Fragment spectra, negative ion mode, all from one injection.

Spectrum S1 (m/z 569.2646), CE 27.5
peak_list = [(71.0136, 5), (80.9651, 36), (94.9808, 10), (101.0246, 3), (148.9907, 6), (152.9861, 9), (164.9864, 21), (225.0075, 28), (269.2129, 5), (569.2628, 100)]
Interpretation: Fragments with one fitting formula: 101.0246 C4H5O3-, 71.0136 C3H3O2-. Formula candidates: C26H41N4O8S- (score 0.20, explains 100%).

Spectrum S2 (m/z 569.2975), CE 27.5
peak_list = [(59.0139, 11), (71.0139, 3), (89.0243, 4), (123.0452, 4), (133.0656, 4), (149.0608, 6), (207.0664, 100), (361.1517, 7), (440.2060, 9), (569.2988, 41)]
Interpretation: Formula candidates: C29H45O11- (score 0.79, explains 100%); C30H41N4O7- (score 0.12, explains 100%). If right, neutral C29H46O11, [M-H]-. Under C29H45O11-: main product ions: 361.1517 C16H25O9-, 207.0664 C11H11O4-, 149.0608 C9H9O2-, 123.0452 C7H7O2-, 89.0243 C3H5O3-, 59.0139 C2H3O2-.

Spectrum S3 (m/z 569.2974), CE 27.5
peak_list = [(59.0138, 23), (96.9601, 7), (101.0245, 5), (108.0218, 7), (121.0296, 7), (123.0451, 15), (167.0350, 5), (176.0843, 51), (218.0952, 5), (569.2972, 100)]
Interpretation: Formula candidates: C29H45O11- (score 0.89, explains 95%); C30H41N4O7- (score 0.09, explains 95%). If right, neutral C29H46O11, [M-H]-. Under C29H45O11-: main product ions: 167.0350 C8H7O4-, 123.0451 C7H7O2-, 121.0296 C7H5O2-, 101.0245 C4H5O3-, 59.0138 C2H3O2-.

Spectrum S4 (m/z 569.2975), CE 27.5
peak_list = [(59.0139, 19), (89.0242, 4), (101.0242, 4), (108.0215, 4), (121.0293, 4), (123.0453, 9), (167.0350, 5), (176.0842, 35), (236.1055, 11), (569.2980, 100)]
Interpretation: Formula candidates: C29H45O11- (score 0.86, explains 87%); C30H41N4O7- (score 0.13, explains 89%). If right, neutral C29H46O11, [M-H]-. Under C29H45O11-: fragment formulas: 167.0350 C8H7O4-, 123.0453 C7H7O2-, 121.0293 C7H5O2-, 101.0242 C4H5O3-, 89.0242 C3H5O3-, 59.0139 C2H3O2-.

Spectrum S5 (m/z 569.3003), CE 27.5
peak_list = [(71.0137, 5, "C3H3O2-"), (80.9651, 38, "HO3S-"), (94.9808, 12, "CH3O3S-"), (125.0243, 4, "C6H5O3-"), (148.9914, 7, "C4H5O4S-"), (152.9858, 7, "C3H5O5S-"), (164.9862, 14, "C4H5O5S-"), (225.0078, 26, "C6H9O7S-"), (269.0831, 5, "C16H13O4-"), (569.3003, 100, "precursor")]
Interpretation: A weak lead: SQMG 17:0, C26H50O11S, [M-H]-.

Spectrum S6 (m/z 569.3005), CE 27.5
peak_list = [(59.0138, 4, "C2H3O2-"), (80.9651, 35, "HO3S-"), (94.9807, 11, "CH3O3S-"), (148.9910, 6, "C4H5O4S-"), (152.9863, 6, "C3H5O5S-"), (164.9863, 14, "C4H5O5S-"), (206.9973, 5, "C6H7O6S-"), (225.0075, 25, "C6H9O7S-"), (299.0435, 5, "C9H15O9S-"), (569.3005, 100, "precursor")]
Interpretation: A weak lead: SQMG 17:0, C26H50O11S, [M-H]-.

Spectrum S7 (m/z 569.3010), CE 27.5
peak_list = [(78.9859, 4, "CH3O2S-"), (80.9651, 36, "HO3S-"), (94.9807, 12, "CH3O3S-"), (125.0244, 4, "C6H5O3-"), (148.9910, 6, "C4H5O4S-"), (152.9861, 7, "C3H5O5S-"), (164.9864, 17, "C4H5O5S-"), (225.0076, 26, "C6H9O7S-"), (299.0449, 5, "C9H15O9S-"), (569.3008, 100, "precursor")]
Interpretation: A weak lead: SQMG 17:0, C26H50O11S, [M-H]-.

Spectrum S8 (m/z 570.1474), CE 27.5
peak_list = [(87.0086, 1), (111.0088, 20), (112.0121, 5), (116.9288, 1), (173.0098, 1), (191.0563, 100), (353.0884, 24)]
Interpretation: Formula candidates: C24H28NO15- (score 0.84, explains 86%). If right, neutral C24H29NO15, [M-H]-. Under C24H28NO15-: fragments: 353.0884 C16H17O9-, 191.0563 C7H11O6-, 111.0088 C5H3O3-.

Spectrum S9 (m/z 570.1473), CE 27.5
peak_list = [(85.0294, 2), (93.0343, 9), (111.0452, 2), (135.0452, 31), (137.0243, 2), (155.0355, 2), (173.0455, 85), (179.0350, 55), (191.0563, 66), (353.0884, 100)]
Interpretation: Formula candidates: C24H28NO15- (score 0.90, explains 93%). If right, neutral C24H29NO15, [M-H]-. Under C24H28NO15-: assigned ions: 353.0884 C16H17O9-, 191.0563 C7H11O6-, 179.0350 C9H7O4-, 173.0455 C7H9O5-, 135.0452 C8H7O2-, 93.0343 C6H5O-.

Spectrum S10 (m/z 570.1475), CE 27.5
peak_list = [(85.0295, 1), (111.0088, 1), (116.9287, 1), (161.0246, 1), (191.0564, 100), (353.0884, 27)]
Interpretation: Formula candidates: C24H28NO15- (score 0.71, explains 95%). If right, neutral C24H29NO15, [M-H]-. Under C24H28NO15-: fragment formulas: 353.0884 C16H17O9-, 191.0564 C7H11O6-.

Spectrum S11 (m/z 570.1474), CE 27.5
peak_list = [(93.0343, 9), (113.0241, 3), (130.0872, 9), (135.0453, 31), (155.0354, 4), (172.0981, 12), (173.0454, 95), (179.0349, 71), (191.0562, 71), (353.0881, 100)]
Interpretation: Formula candidates: C24H28NO15- (score 0.83, explains 86%). If right, neutral C24H29NO15, [M-H]-. Under C24H28NO15-: main product ions: 353.0881 C16H17O9-, 191.0562 C7H11O6-, 179.0349 C9H7O4-, 173.0454 C7H9O5-, 172.0981 C8H14NO3-, 155.0354 C7H7O4-, 135.0453 C8H7O2-, 130.0872 C6H12NO2-, 93.0343 C6H5O-.

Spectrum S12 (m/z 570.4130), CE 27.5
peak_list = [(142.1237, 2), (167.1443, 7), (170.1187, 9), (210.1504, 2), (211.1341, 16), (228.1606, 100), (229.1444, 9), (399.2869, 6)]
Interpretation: Formula candidates: C28H61NO8P- (score 0.65, explains 100%); C30H56N3O7- (score 0.22, explains 100%). Under C28H61NO8P-: main product ions: 399.2869 C19H44O6P-, 229.1444 C12H21O4-, 228.1606 C12H22NO3-, 211.1341 C12H19O3-, 170.1187 C9H16NO2-, 167.1443 C11H19O-.

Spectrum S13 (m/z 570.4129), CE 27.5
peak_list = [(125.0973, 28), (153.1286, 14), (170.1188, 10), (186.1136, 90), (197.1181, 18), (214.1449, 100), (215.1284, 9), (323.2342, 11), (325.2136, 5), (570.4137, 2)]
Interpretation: Fragments with one fitting formula: 170.1188 C9H16NO2-, 153.1286 C10H17O-, 125.0973 C8H13O-. Formula candidates: C30H56N3O7- (score 0.33, explains 94%).

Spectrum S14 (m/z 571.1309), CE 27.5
peak_list = [(72.9930, 15, "C2HO3-"), (83.0501, 14, "C5H7O-"), (111.0451, 15, "C6H7O2-"), (115.0399, 15, "C5H7O3-"), (127.0400, 54, "C6H7O3-"), (129.0554, 7, "C6H9O3-"), (155.0350, 61, "C7H7O4-"), (191.0562, 22, "C7H11O6-"), (199.0249, 44, "C8H7O6-"), (217.0353, 100, "C8H9O7-")]
Interpretation: Ion formula probably C24H27O16-.

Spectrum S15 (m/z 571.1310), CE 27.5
peak_list = [(72.9930, 9, "C2HO3-"), (83.0502, 9, "C5H7O-"), (111.0451, 16, "C6H7O2-"), (115.0400, 7, "C5H7O3-"), (127.0400, 61, "C6H7O3-"), (155.0350, 69, "C7H7O4-"), (173.0454, 9, "C7H9O5-"), (199.0250, 47, "C8H7O6-"), (217.0354, 100, "C8H9O7-"), (353.0883, 7, "C16H17O9-")]
Interpretation: Ion formula probably C24H27O16-.

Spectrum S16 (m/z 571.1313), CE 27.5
peak_list = [(72.9931, 5, "C2HO3-"), (83.0502, 8, "C5H7O-"), (111.0452, 17, "C6H7O2-"), (115.0405, 5, "C5H7O3-"), (127.0401, 52, "C6H7O3-"), (129.0557, 5, "C6H9O3-"), (137.0241, 4, "C7H5O3-"), (155.0351, 73, "C7H7O4-"), (199.0250, 46, "C8H7O6-"), (217.0356, 100, "C8H9O7-")]
Interpretation: Ion formula probably C24H27O16-.

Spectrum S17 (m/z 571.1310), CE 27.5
peak_list = [(72.9930, 8, "C2HO3-"), (83.0500, 10, "C5H7O-"), (111.0452, 19, "C6H7O2-"), (127.0400, 56, "C6H7O3-"), (155.0350, 68, "C7H7O4-"), (191.0563, 71, "C7H11O6-"), (192.0595, 25), (199.0249, 54, "C8H7O6-"), (217.0354, 100, "C8H9O7-"), (354.0925, 14)]
Interpretation: Ion formula probably C24H27O16-.

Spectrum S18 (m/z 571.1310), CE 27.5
peak_list = [(72.9930, 8, "C2HO3-"), (83.0500, 10, "C5H7O-"), (111.0452, 19, "C6H7O2-"), (127.0400, 56, "C6H7O3-"), (155.0350, 68, "C7H7O4-"), (191.0563, 71, "C7H11O6-"), (192.0595, 25), (199.0249, 54, "C8H7O6-"), (217.0354, 100, "C8H9O7-"), (354.0925, 14)]
Interpretation: Ion formula probably C24H27O16-.

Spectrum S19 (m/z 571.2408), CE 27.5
peak_list = [(59.0138, 100, "C2H3O2-"), (71.0137, 33, "C3H3O2-"), (89.0244, 66, "C3H5O3-"), (101.0243, 26, "C4H5O3-"), (113.0245, 21, "C5H5O3-"), (115.0399, 24, "C5H7O3-"), (119.0350, 32, "C4H7O4-"), (179.0563, 72, "C6H11O6-"), (197.0454, 19, "C9H9O5-"), (349.2021, 30, "C20H29O5-")]
Interpretation: Likely formula C27H40O13 ([M-H]-, ion C27H39O13-).

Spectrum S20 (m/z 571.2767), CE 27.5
peak_list = [(249.1858, 10, "C16H25O2-"), (267.1968, 100, "C16H27O3-"), (275.1655, 4, "C17H23O3-"), (293.1764, 54, "C17H25O4-"), (311.1871, 29, "C17H27O5-"), (409.2233, 28, "C22H33O7-"), (451.2350, 9, "C24H35O8-"), (481.2451, 4), (511.2552, 15, "C26H39O10- (C2H4O2 lost)"), (571.2746, 25, "precursor")]
Interpretation: Ion formula probably C28H43O12-.

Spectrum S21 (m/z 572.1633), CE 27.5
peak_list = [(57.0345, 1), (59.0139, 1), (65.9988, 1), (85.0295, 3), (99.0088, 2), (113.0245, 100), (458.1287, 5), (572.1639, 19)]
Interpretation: Fragments with one fitting formula: 113.0245 C5H5O3-. Formula candidates: C24H30NO15- (score 0.75, explains 100%). If right, neutral C24H31NO15, [M-H]-.

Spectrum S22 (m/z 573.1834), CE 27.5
peak_list = [(72.9931, 53, "C2HO3-"), (123.0452, 22, "C7H7O2-"), (135.0453, 34, "C8H7O2-"), (151.0394, 1), (179.0351, 48, "C9H7O4-"), (197.0457, 100, "C9H9O5-")]
Interpretation: Likely formula C25H34O15 ([M-H]-, ion C25H33O15-).

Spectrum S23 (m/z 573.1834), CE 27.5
peak_list = [(59.0138, 18, "C2H3O2-"), (190.0266, 15, "C10H6O4-•"), (191.0355, 38, "C10H7O4-"), (205.0506, 83, "C11H9O4-"), (221.0830, 32, "C12H13O4-"), (223.0613, 65, "C11H11O5-"), (237.0758, 15), (265.0718, 76, "C13H13O6-"), (485.1671, 87, "C22H29O12- (C3H4O3 lost)"), (573.1830, 100, "precursor")]
Interpretation: Likely formula C25H34O15 ([M-H]-, ion C25H33O15-).

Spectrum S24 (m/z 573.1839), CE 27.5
peak_list = [(59.0138, 1), (71.0137, 1), (72.9931, 54, "C2HO3-"), (89.0243, 1), (123.0452, 23, "C7H7O2-"), (131.0461, 1), (135.0453, 30, "C8H7O2-"), (151.0400, 1), (179.0351, 51, "C9H7O4-"), (197.0457, 100, "C9H9O5-")]
Interpretation: Likely formula C25H34O15 ([M-H]-, ion C25H33O15-).

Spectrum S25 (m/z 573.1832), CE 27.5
peak_list = [(72.9931, 59, "C2HO3-"), (123.0452, 25, "C7H7O2-"), (135.0452, 33, "C8H7O2-"), (151.0400, 2), (172.0349, 1), (179.0351, 57, "C9H7O4-"), (197.0457, 100, "C9H9O5-")]
Interpretation: Likely formula C25H34O15 ([M-H]-, ion C25H33O15-).

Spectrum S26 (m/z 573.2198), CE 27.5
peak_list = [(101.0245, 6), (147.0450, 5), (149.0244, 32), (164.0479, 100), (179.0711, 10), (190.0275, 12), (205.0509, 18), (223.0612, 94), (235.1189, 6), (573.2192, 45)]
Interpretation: Formula candidates: C26H37O14- (score 0.79, explains 100%). Under C26H37O14-: fragment formulas: 235.1189 C10H19O6-, 223.0612 C11H11O5-, 205.0509 C11H9O4-, 179.0711 C10H11O3-, 149.0244 C8H5O3-, 147.0450 C9H7O2-, 101.0245 C4H5O3-.

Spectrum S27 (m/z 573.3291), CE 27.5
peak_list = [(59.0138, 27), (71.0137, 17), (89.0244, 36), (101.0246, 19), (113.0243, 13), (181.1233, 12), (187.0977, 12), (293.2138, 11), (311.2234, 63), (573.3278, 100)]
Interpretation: Fragments with one fitting formula: 113.0243 C5H5O3-, 101.0246 C4H5O3-, 89.0244 C3H5O3-, 71.0137 C3H3O2-, 59.0138 C2H3O2-. Formula candidates: C30H45N4O7- (score 0.25, explains 83%).

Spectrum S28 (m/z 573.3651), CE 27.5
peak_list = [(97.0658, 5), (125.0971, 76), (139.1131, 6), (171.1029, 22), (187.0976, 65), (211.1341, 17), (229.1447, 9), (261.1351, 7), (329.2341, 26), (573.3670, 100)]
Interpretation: Formula candidates: C30H53O10- (score 0.89, explains 95%). If right, neutral C28H50O8, [M+CH3COO]-. Under C30H53O10-: main product ions: 329.2341 C18H33O5-, 261.1351 C12H21O6-, 229.1447 C12H21O4-, 211.1341 C12H19O3-, 187.0976 C9H15O4-, 171.1029 C9H15O3-, 139.1131 C9H15O-, 125.0971 C8H13O-, 97.0658 C6H9O-.

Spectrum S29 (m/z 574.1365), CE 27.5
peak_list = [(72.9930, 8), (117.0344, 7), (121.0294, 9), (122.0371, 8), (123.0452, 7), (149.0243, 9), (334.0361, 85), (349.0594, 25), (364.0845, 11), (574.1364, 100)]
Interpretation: Fragments with one fitting formula: 123.0452 C7H7O2-, 72.9930 C2HO3-. Formula candidates: C30H24NO11- (score 0.46, explains 89%).

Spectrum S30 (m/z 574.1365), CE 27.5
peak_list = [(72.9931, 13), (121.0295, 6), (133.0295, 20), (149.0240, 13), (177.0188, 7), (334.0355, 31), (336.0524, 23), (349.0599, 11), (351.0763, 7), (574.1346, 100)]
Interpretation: Fragments with one fitting formula: 72.9931 C2HO3-.

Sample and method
Study organism: Coptis chinensis
Mass spectrometer: Q Exactive
Study: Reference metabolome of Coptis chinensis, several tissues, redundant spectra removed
